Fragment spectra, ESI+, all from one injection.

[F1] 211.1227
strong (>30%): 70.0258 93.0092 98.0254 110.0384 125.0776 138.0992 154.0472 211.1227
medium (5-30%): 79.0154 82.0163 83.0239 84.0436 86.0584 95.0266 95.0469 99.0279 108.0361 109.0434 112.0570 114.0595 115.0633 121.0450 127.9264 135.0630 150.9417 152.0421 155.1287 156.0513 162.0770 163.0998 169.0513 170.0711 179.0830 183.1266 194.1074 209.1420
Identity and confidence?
Neutral losses: CO to 183.1266. Observed at 4.3 min.

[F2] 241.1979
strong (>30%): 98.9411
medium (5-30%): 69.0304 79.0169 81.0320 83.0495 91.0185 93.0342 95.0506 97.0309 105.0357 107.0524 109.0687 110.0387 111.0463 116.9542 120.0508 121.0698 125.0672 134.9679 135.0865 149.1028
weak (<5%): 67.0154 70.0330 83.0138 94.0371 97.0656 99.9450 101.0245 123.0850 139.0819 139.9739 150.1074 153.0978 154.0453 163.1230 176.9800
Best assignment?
Unknown. Observed at 4.6 min.

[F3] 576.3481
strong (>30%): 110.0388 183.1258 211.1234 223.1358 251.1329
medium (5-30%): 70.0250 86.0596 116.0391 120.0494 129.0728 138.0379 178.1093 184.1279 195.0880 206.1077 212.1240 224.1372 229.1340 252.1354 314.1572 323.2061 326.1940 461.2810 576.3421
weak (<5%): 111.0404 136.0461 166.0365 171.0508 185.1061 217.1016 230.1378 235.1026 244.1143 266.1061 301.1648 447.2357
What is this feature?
By mass alone: 86.0596 C4H8NO+. Formula candidates: C31H50N3O5S+, score 0.13. Observed at 4.7 min.

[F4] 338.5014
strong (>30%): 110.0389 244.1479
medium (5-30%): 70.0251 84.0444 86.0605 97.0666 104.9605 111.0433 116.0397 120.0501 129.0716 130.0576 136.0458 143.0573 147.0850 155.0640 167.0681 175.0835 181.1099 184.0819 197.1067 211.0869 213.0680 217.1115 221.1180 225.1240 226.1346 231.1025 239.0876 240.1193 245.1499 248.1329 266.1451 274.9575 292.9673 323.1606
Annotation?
By mass alone: 86.0605 C4H8NO+, 84.0444 C4H6NO+. Often a marker: 84.0444 (glutamate or glutamine fragment); isomers are possible. Observed at 5.2 min.

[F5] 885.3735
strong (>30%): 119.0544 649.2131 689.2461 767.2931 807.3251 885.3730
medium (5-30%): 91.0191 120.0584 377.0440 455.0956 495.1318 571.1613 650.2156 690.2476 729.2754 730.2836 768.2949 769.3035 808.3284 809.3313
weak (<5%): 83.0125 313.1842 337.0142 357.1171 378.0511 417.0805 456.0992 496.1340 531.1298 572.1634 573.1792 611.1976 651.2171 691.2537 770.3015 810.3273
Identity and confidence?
Tentative composition C42H61O20+. This ion alone may not settle the call. Observed at 6.6 min.

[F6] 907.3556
strong (>30%): 907.3558 [C42H60NaO20+ (precursor)]
weak (<5%): 119.0551 515.1920 [C27H31O10+] 516.1946 [C25H33NaO10+•]
What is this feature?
Tentative composition C42H60NaO20+. A better scan would help confirm this. Observed at 6.6 min.

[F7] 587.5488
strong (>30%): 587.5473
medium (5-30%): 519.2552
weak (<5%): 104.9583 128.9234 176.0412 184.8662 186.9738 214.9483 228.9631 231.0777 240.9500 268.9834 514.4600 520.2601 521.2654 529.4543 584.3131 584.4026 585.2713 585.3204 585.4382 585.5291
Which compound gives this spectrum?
Reads as inorganic or metal-containing ion. A better scan would help confirm this. Observed at 7.0 min.

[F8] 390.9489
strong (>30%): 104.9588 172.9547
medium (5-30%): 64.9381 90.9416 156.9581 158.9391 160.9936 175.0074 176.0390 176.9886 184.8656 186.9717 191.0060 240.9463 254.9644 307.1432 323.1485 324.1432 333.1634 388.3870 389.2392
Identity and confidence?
Reads as inorganic or metal-containing ion. Observed at 7.4 min.

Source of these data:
Species: Paenibacillus
MS platform: impact HD
Medium: BHI
Material: bacterial culture extract
Time: 48 h
Treatment: no additive
Study: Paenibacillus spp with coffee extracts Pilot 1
